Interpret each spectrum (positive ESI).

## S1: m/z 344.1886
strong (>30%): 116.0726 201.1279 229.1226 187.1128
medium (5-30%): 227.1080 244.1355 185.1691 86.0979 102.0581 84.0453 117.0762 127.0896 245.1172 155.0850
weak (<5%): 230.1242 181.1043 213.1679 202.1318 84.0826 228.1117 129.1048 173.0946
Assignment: By mass alone: 155.0850 C12H11+, 84.0453 C4H6NO+. It comes off at 0.5 min.

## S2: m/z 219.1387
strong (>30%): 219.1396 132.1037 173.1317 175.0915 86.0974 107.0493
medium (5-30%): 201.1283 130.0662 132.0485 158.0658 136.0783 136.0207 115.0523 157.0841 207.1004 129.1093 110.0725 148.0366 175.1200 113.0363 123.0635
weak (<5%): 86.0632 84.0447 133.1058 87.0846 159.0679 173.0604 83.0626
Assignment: Neutral losses: H2O to 201.1283, CH2O2 to 173.1317. By mass alone: 173.1317 C13H17+. It comes off at 0.5 min.

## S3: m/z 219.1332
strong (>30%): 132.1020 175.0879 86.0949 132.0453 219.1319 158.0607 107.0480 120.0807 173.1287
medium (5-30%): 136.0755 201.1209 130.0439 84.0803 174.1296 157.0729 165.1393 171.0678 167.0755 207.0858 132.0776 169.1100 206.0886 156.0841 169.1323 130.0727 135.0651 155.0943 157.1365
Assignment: [M+H]+ of C9H18N2O4; a weak lead is Serylleucine, CC(C)CC(NC(=O)C(N)CO)C(=O)O or something close to it. It comes off at 0.5 min.

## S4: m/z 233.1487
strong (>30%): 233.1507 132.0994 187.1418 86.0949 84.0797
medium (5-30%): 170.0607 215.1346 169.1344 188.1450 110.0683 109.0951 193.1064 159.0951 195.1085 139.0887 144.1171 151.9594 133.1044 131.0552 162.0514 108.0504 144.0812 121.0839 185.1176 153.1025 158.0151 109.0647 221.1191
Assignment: Neutral losses: CH2O2 to 187.1418. C10H21N2O4+; most likely C10H20N2O4 as [M+H]+. No structure assigned. It comes off at 0.6 min.

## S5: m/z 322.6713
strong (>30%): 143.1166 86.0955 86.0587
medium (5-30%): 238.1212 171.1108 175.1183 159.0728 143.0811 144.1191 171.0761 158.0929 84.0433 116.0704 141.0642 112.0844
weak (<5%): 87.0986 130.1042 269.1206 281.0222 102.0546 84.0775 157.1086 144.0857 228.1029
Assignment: By mass alone: 116.0704 C5H10NO2+, 86.0955 C5H12N+, 86.0587 C4H8NO+. It comes off at 0.6 min.

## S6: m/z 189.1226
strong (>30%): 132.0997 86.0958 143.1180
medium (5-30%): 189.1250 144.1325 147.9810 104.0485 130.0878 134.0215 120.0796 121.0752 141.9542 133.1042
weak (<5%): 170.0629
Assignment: Neutral losses: CH2O2 to 143.1180. C8H17N2O3+; most likely C8H16N2O3 as [M+H]+. No structure assigned. Likely class: Carboxylic acids and derivatives. This scan alone may not settle the call. Estimated probability 0.93. It comes off at 0.6 min.
Structure candidates for C8H16N2O3 [M+H]+, most likely first: Gly-Leu, CC(C)CC(NC(=O)CN)C(=O)O (30%); something else (70%)

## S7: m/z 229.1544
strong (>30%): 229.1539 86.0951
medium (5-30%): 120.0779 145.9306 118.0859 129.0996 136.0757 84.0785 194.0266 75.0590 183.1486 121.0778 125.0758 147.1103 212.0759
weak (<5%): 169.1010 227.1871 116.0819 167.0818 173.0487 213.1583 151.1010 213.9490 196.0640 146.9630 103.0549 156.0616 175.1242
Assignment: Neutral losses: CH2O2 to 183.1486. Tentative composition C11H21N2O3+. It comes off at 0.6 min.

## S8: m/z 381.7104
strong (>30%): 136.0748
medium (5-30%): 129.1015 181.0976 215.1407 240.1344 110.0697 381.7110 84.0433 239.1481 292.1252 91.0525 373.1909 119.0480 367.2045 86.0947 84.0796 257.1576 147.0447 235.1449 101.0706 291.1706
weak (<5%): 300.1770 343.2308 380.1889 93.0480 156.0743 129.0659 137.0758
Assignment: By mass alone: 101.0706 C4H9N2O+, 84.0796 C5H10N+. It comes off at 0.6 min.

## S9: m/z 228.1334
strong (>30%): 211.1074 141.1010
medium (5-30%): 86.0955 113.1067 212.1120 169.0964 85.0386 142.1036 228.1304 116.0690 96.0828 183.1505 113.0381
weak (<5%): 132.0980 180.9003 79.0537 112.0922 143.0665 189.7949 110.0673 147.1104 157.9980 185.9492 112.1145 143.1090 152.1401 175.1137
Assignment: Neutral losses: NH3 to 211.1074. C10H18N3O3+; most likely C10H17N3O3 as [M+H]+. No structure assigned. Likely class: Carboxylic acids and derivatives. Estimated probability 0.85. It comes off at 0.7 min.
Structure candidates for C10H17N3O3 [M+H]+, most likely first: Cordycedipeptide A, CCC(C)C1NC(=O)C(CC(N)=O)NC1=O (39%); CC(C)CC1NC(=O)C(CC(N)=O)NC1=O (20%); something else (41%)

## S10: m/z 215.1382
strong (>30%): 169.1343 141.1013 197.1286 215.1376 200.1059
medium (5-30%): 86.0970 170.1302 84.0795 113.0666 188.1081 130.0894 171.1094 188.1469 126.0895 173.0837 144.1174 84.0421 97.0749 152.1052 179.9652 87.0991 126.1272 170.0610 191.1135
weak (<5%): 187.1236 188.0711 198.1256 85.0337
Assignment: C10H19N2O3+; most likely C10H18N2O3 as [M+H]+. No structure assigned. Estimated probability 0.78. It comes off at 0.7 min.

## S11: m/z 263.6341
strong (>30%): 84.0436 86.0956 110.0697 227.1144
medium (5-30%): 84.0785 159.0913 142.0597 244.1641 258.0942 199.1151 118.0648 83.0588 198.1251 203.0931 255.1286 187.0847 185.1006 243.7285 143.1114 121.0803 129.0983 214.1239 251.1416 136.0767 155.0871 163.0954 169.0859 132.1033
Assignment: Unknown. It comes off at 0.7 min.

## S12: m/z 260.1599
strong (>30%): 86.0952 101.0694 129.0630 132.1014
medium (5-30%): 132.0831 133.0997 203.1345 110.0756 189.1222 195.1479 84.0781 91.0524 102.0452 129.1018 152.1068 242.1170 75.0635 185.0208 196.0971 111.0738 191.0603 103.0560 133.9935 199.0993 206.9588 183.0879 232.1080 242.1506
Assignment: C11H22N3O4+; most likely C11H21N3O4 as [M+H]+. No structure assigned. Estimated probability 0.81. It comes off at 0.7 min.

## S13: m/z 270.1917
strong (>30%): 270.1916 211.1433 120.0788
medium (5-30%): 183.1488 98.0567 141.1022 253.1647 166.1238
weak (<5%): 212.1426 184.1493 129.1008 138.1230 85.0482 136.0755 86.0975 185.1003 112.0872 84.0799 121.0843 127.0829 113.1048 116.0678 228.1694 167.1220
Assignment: Neutral losses: NH3 to 253.1647. Tentative composition C12H24N5O2+. This scan alone may not settle the call. Estimated probability 0.73. It comes off at 0.7 min.
Structure candidates for C12H23N5O2 [M+H]+, most likely first: cyclo(L-Leu-Arg), CC(C)CC1NC(=O)C(CCCNC(=N)N)NC1=O (24%); CCC(C)C1NC(=O)C(CCCNC(=N)N)NC1=O (in silico) (3%); something else (73%)

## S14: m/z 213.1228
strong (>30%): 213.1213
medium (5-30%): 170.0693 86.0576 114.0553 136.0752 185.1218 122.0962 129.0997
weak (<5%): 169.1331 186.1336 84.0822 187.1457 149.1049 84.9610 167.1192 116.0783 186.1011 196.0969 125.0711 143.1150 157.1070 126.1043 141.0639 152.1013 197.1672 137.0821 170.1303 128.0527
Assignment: Neutral losses: NH3 to 196.0969, CO2 to 169.1331. C10H17N2O3+; most likely C10H16N2O3 as [M+H]+. No structure assigned. It comes off at 0.8 min.

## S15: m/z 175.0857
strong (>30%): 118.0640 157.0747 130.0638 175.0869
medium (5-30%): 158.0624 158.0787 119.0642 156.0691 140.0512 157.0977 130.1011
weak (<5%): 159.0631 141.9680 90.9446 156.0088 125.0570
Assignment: Neutral losses: H2O to 157.0747, CH3NO to 130.0638. C10H11N2O+; most likely C10H10N2O as [M+H]+. No structure assigned. This scan alone may not settle the call. Estimated probability 0.89. It comes off at 0.8 min.
Structure candidates for C10H10N2O [M+H]+, most likely first: 2-amino-1-(1H-indol-3-yl)ethanone, NCC(=O)c1c[nH]c2ccccc12 (28%); something else (72%)

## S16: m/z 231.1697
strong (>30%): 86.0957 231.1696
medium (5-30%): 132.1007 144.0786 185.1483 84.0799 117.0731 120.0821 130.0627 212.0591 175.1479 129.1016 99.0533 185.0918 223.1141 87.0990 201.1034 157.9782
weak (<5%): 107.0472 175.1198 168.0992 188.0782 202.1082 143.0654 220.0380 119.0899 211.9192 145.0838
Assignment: C11H23N2O3+; most likely C11H22N2O3 as [M+H]+. No structure assigned. Likely class: Carboxylic acids and derivatives. Estimated probability 0.86. It comes off at 0.8 min.

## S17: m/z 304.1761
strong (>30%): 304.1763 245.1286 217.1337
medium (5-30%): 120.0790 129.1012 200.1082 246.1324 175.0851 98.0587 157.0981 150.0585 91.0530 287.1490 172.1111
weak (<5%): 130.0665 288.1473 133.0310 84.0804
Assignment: Neutral losses: NH3 to 287.1490. [M+H]+ of C15H21N5O2; probably N=C(N)NCCCC1NC(=O)C(Cc2ccccc2)NC1=O or a near isomer. Likely class: Carboxylic acids and derivatives. Estimated probability 0.72. It comes off at 0.8 min.
Structure candidates for C15H21N5O2 [M+H]+, most likely first: N=C(N)NCCCC1NC(=O)C(Cc2ccccc2)NC1=O (72%); something else (28%)

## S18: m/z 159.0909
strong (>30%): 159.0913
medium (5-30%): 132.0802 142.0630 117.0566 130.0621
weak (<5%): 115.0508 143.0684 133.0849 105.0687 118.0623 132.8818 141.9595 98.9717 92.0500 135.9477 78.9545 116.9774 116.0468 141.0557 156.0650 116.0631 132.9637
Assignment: Neutral losses: NH3 to 142.0630, HCN to 132.0802. C10H11N2+; most likely C10H10N2 as [M+H]+. No structure assigned. This scan alone may not settle the call. Estimated probability 0.88. It comes off at 0.9 min.
Structure candidates for C10H10N2 [M+H]+, most likely first: 1,2,3,4-tetrahydropyrrolo[2,3-b]indole, c1ccc2c3c([nH]c2c1)NCC3 (35%); 3-(aziridin-2-yl)-1H-indole, c1ccc2c(C3CN3)c[nH]c2c1 (13%); 2-(1H-indol-3-yl)ethanimine, N=CCc1c[nH]c2ccccc12 (7%); something else (45%)

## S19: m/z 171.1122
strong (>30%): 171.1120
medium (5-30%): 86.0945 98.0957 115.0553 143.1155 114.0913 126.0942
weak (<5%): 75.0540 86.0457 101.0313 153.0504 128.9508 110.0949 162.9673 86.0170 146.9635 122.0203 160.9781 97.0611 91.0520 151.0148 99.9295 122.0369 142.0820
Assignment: The ion is C8H15N2O2+. This scan alone may not settle the call. It comes off at 0.9 min.

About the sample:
Species named by the depositors: Homo sapiens
Instrument: maXis
Preparation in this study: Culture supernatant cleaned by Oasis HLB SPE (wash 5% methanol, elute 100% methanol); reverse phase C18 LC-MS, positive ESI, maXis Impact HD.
Strain: Clostridium bolteae WAL-14578
Method: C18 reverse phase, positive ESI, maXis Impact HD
Extract: SPE, 100% methanol elution
Material: culture supernatant
Medium: brain heart infusion broth
Setting: anaerobic
Data set: HMP cultures full set
Accession: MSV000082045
